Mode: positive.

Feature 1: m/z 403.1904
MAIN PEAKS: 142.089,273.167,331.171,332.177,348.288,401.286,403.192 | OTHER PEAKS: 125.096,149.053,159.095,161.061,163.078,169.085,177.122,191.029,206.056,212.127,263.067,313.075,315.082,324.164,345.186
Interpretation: Best ion formula, uncertain: C17H32NaO9+. A better scan would help confirm this. RT 246 s.

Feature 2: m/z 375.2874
MAIN PEAKS: 91.054 [C7H7+],93.069 [C7H9+],95.090,105.069 [C8H9+],107.086 [C8H11+],119.085 [C9H11+],133.100 [C10H13+],135.117 [C10H15+],137.097,145.100 [C11H13+],147.115 [C11H15+],159.118 [C12H15+],161.133 [C12H17+],187.146 [C14H19+],201.163 [C15H21+],229.195 [C17H25+],233.151,255.175,261.179,263.199 [C17H27O2+],355.264,357.278 [C24H37O2+]
Interpretation: Best ion formula, uncertain: C24H39O3+. Class: Steroids and steroid derivatives. RT 335 s.

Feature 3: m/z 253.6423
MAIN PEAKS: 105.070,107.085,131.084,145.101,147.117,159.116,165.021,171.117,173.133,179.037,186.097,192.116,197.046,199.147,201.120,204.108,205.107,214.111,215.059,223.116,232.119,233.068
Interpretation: Not annotated. RT 347 s.

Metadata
Organism: Mus musculus
Instrument: maXis
Study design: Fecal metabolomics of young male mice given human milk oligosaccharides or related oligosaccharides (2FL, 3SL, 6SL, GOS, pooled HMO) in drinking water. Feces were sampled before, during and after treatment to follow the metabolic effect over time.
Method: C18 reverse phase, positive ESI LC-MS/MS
Material: feces
Time: day after treatment: d12
Treatment: 3SL in drinking water
Treatment stage: Post-treatment
Repository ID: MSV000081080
